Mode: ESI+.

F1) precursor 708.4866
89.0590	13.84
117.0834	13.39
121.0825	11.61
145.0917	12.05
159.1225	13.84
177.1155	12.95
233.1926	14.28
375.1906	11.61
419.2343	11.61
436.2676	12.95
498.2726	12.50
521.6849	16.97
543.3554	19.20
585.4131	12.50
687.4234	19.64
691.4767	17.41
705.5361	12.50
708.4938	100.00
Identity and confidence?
Ion formula C36H70NO12+; adduct and structure open. A better scan would help confirm this. It comes off at 7.0 min.

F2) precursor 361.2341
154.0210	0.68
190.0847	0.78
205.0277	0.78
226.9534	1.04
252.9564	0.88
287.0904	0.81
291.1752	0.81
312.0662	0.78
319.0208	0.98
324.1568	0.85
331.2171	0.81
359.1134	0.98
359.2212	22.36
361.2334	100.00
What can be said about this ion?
Tentative composition C20H34NaO4+. A better scan would help confirm this. It comes off at 7.2 min.

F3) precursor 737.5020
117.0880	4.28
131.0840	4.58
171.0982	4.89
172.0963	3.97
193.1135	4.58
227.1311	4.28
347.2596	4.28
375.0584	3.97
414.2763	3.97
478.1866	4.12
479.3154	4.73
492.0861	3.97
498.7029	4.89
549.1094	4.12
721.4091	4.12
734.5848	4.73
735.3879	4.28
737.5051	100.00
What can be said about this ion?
Tentative composition C36H74NaO13+. This ion alone may not settle the call. It comes off at 6.8 min.

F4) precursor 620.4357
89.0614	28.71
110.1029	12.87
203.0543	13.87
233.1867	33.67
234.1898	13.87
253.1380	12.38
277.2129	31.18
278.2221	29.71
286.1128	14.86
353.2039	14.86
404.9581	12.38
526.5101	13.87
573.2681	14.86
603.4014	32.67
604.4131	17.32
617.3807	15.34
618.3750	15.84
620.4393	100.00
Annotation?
Tentative composition C32H62NO10+. A better scan would help confirm this. It comes off at 7.3 min.

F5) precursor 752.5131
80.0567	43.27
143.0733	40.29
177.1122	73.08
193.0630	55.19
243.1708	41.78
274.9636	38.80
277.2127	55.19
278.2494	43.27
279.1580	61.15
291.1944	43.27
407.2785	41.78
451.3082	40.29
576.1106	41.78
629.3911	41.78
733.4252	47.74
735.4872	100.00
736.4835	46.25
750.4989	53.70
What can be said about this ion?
Tentative composition C38H74NO13+. A better scan would help confirm this. It comes off at 7.3 min.

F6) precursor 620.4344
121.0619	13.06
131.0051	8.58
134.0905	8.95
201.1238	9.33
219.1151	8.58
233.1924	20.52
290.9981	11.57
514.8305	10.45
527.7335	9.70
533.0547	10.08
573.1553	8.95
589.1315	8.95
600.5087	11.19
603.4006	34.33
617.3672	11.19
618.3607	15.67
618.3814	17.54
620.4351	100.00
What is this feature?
Ion formula C32H62NO10+; adduct and structure open. A better scan would help confirm this. It comes off at 6.7 min.

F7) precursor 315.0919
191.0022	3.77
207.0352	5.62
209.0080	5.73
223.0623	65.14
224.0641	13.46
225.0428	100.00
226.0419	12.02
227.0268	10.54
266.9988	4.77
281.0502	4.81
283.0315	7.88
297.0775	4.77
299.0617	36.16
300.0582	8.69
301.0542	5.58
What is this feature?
Reads as siloxane background ion. Estimated probability 0.95. It comes off at 6.6 min.

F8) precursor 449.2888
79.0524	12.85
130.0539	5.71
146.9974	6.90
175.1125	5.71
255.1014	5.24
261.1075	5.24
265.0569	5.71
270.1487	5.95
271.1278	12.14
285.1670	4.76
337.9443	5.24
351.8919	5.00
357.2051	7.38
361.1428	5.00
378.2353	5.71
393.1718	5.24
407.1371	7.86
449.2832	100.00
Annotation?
Tentative composition C24H42NaO6+. This ion alone may not settle the call. It comes off at 7.4 min.

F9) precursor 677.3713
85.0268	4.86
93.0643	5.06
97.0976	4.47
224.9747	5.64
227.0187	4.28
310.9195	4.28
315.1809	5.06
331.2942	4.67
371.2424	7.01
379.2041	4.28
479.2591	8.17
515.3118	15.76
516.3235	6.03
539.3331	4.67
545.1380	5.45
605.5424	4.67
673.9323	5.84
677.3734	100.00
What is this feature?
Tentative composition C31H58NaO14+. This ion alone may not settle the call. It comes off at 6.9 min.

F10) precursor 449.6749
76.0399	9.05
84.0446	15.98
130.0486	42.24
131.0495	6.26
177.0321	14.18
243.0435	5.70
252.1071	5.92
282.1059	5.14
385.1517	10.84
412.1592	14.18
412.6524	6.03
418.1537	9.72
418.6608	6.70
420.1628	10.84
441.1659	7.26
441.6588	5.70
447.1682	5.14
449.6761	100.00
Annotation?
By mass alone: 84.0446 C4H6NO+, 76.0399 C2H6NO2+. Possible markers: 84.0446 (glutamate or glutamine fragment). It comes off at 6.9 min.

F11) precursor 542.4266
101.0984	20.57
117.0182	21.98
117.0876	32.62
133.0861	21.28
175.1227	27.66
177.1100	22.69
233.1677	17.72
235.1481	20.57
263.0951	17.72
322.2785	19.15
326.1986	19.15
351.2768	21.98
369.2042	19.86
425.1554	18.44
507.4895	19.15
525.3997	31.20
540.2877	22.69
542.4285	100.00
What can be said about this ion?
Tentative composition C27H60NO9+. The call may need more than this one scan. Much of the strong signal is not assigned to this ion. It comes off at 7.1 min.

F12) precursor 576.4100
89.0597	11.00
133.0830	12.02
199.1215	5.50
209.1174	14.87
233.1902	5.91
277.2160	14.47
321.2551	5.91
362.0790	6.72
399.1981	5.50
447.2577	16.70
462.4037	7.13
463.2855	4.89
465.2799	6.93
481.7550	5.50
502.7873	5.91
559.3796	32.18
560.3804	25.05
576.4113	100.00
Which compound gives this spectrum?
Ion formula C30H58NO9+; adduct and structure open. A better scan would help confirm this. Estimated probability 0.97. It comes off at 7.3 min.
Fragment ions: 89.0597: C4H9O2+ | 209.1174: C12H17O3+ | 233.1902: C16H25O+ | 277.2160: C18H29O2+ | 447.2577: C22H39O9+ | 463.2855: C23H43O9+ | 559.3796: C30H55O9+ (NH3 lost) | 560.3804: C29H54NO9+ (CH4 lost) | 576.4113: C30H58NO9+ (precursor)

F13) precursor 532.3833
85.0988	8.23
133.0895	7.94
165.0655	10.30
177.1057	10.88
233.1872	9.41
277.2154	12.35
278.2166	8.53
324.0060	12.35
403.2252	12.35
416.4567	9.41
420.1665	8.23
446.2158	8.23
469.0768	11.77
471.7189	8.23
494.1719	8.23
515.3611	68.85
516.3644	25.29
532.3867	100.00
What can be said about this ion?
Ion formula C28H54NO8+; adduct and structure open. A better scan would help confirm this. It comes off at 7.3 min.

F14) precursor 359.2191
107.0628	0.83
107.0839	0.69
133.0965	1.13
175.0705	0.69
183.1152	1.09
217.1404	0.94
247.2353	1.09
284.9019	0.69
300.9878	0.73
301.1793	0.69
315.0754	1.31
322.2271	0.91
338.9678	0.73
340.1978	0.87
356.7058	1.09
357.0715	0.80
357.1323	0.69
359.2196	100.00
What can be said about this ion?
Tentative composition C22H31O4+. A better scan would help confirm this. It comes off at 7.2 min.

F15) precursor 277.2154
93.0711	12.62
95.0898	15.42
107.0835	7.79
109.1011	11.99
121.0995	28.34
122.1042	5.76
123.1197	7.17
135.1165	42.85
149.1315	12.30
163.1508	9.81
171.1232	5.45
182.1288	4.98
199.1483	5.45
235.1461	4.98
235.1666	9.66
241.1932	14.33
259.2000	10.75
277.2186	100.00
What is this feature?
Mass differences fit 2 H2O to 241.1932, C3H6 to 235.1666. By mass alone: 135.1165 C10H15+, 109.1011 C8H13+. It comes off at 6.8 min.

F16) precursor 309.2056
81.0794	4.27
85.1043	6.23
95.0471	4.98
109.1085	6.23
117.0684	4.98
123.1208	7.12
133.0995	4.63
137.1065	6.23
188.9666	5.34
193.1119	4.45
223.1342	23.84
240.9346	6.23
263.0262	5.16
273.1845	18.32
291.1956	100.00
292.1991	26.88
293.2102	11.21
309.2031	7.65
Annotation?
Tentative composition C18H29O4+. Estimated probability 0.75. It comes off at 6.5 min.
Fragment ions: 117.0684: C9H9+ | 133.0995: C10H13+ | 223.1342: C13H19O3+ (C5H10O lost) | 273.1845: C18H25O2+ (2 H2O lost) | 291.1956: C18H27O3+ (H2O lost) | 309.2031: C18H29O4+ (precursor)

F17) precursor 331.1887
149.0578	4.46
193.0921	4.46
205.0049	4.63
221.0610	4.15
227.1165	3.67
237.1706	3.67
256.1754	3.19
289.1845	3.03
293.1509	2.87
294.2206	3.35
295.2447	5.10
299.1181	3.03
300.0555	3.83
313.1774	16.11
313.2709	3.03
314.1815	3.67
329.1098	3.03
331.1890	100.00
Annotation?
Tentative composition C20H27O4+. A better scan would help confirm this. It comes off at 6.9 min.

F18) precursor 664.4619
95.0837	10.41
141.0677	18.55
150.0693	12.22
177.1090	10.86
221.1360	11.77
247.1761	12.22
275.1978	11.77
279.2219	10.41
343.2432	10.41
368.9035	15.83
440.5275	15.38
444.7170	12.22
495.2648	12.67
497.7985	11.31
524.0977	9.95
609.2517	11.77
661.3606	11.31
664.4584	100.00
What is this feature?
Ion formula C34H66NO11+; adduct and structure open. A better scan would help confirm this. It comes off at 7.0 min.

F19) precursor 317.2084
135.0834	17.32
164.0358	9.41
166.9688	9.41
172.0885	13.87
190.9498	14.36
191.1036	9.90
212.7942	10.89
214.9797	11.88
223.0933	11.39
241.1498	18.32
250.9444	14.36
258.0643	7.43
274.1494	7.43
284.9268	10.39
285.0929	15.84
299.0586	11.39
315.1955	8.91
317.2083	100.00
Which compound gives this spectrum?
Tentative composition C20H29O3+. A better scan would help confirm this. Much of the strong signal is not assigned to this ion. It comes off at 6.8 min.

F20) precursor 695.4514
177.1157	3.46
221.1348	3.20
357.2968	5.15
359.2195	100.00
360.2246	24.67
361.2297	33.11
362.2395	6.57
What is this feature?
Tentative composition C40H64NaO8+. Estimated probability 0.81. It comes off at 7.2 min.
Fragment ions: 357.2968: C21H41O4+

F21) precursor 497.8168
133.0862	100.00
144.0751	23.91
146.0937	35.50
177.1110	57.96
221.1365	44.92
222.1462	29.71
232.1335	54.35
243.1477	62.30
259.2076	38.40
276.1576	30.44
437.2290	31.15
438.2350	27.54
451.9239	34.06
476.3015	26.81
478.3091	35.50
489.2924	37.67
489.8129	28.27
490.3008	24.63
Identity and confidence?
By mass alone: 144.0751 C5H10N3O2+. It comes off at 6.9 min.

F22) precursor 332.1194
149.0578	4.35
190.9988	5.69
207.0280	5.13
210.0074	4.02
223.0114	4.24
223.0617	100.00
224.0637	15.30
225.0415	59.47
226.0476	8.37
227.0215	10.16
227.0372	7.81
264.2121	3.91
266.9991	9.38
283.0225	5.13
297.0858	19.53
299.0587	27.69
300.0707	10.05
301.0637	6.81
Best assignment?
Reads as siloxane background ion. Estimated probability 0.95. It comes off at 6.6 min.

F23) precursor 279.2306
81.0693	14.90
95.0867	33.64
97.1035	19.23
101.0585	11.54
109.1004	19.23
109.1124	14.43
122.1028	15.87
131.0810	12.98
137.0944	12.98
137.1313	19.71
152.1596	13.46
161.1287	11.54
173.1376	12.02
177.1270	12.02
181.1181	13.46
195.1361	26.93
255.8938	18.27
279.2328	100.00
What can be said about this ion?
Tentative composition C18H31O2+. It comes off at 7.2 min.

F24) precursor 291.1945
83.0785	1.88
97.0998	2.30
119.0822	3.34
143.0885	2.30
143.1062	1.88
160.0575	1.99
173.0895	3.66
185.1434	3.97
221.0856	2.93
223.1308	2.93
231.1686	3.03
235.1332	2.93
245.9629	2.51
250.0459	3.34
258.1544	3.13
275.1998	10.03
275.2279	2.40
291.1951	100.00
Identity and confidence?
Ion formula C18H27O3+; adduct and structure open. A better scan would help confirm this. It comes off at 6.5 min.

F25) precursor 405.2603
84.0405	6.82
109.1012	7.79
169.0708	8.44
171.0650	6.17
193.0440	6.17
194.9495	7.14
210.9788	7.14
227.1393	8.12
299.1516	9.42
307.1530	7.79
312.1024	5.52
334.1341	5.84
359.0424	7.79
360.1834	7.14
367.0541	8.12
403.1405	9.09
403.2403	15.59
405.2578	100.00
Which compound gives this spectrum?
Tentative composition C22H38NaO5+. This ion alone may not settle the call. It comes off at 7.4 min.

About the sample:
Organism or sample type: Citrus sinensis
MS platform: maXis 4G
Extract: ethanol (100%)
Material: leaf
Dataset: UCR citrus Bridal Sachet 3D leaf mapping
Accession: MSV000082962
